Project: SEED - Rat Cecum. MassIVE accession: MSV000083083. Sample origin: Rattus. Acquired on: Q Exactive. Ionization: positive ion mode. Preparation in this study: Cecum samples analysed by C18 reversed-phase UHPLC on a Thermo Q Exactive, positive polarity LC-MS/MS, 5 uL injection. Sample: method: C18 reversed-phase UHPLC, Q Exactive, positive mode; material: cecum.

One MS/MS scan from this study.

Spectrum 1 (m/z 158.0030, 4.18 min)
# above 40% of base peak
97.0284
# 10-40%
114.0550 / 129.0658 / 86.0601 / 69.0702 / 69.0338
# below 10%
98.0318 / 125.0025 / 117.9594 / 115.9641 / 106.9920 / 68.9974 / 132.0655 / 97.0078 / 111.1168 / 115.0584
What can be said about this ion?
Low-mass fragments fit 97.0284 C5H5O2+. No confident formula. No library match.
